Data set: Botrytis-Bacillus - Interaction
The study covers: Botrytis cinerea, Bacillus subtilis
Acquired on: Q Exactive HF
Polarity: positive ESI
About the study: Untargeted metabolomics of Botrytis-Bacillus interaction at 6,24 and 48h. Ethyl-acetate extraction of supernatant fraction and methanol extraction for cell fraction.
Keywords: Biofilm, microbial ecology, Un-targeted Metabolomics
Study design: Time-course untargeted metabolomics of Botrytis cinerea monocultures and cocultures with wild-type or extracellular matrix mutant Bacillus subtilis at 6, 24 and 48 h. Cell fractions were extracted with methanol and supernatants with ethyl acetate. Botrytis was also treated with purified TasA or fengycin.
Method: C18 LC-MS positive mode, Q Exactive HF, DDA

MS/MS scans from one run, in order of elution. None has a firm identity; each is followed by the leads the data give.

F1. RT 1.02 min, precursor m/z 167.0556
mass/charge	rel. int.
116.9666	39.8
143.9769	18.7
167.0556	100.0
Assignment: Reads as inorganic or metal-containing ion. A better scan would help confirm this. (p = 0.78)

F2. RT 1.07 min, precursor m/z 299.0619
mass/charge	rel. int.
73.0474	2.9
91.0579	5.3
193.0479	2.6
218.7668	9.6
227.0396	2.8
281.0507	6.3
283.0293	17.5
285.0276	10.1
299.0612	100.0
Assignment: Reads as metal adduct ion. (p = 0.52)

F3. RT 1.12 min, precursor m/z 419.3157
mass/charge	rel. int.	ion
57.0705	51.5	C4H9+
71.0862	100.0	C5H11+
85.1017	52.5	C6H13+
149.0234	87.8	C8H5O3+
167.0329	5.8
178.0555	4.3
223.1011	6.2
223.1232	4.7
326.4005	4.4
Assignment: Likely formula C26H42O4 ([M+H]+, ion C26H43O4+). (p = 0.98).
Structure candidates for C26H42O4 [M+H]+, most likely first: Diisononyl phthalate, CC(C)CCCCCCOC(=O)c1ccccc1C(=O)OCCCCCCC(C)C (0.30); Bis(3,5,5-trimethylhexyl) phthalate, CC(CCOC(=O)c1ccccc1C(=O)OCCC(C)CC(C)(C)C)CC(C)(C)C (0.05); bis(2,4-dimethylheptyl) benzene-1,2-dicarboxylate, CCCC(C)CC(C)COC(=O)c1ccccc1C(=O)OCC(C)CC(C)CCC (0.03); none of these (0.62)

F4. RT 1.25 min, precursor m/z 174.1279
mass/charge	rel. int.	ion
78.0918	2.7
116.9263	2.7
118.0651	6.7	C8H8N+ (C4H8 lost)
132.0810	25.4	C9H10N+ (C3H6 lost)
145.0887	3.9	C10H11N+•
159.1039	10.1	C11H13N+•
162.0087	2.9
174.1278	100.0	C12H16N+ precursor
Assignment: [M+H]+ of C12H15N; a weak lead is 2,2,4-Trimethyl-1,2-dihydroquinoline, CC1=CC(C)(C)Nc2ccccc21 or something close to it. (p = 0.70).
Structure candidates for C12H15N [M+H]+, most likely first: 2,2,4-Trimethyl-1,2-dihydroquinoline, CC1=CC(C)(C)Nc2ccccc21 (0.38); none of these (0.62)

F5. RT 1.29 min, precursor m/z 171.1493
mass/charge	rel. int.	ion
55.0549	11.6	C4H7+
68.0580	1.9
68.9247	1.7
72.0450	92.0	C3H6NO+ (C6H13N lost)
72.0954	1.8
80.9688	2.0
83.0861	24.9	C6H11+ (C3H8N2O lost)
89.0714	99.9	C3H9N2O+ (C6H10 lost)
99.8867	1.9
100.1125	13.1	C6H14N+ (C3H5NO lost)
171.1494	100.0	C9H19N2O+ precursor
Assignment: Likely formula C9H18N2O ([M+H]+, ion C9H19N2O+). (p = 0.90).
Structure candidates for C9H18N2O [M+H]+, most likely first: 3-Cyclohexyl-1,1-dimethylurea, CN(C)C(=O)NC1CCCCC1 (0.28); none of these (0.72)

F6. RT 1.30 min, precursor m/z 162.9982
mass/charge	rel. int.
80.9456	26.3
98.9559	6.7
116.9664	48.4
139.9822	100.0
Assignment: Reads as inorganic or metal-containing ion. (p = 0.80)

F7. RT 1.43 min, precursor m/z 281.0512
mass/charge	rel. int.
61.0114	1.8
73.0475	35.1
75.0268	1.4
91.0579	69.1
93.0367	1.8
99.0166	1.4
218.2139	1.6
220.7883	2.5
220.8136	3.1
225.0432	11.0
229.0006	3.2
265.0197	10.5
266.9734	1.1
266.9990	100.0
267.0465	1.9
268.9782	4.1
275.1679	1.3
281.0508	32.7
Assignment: Reads as siloxane background ion. (p = 0.95)

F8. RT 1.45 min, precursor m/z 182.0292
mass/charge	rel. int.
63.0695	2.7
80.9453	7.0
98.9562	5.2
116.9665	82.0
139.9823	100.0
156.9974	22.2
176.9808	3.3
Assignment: Reads as inorganic or metal-containing ion. (p = 0.80)
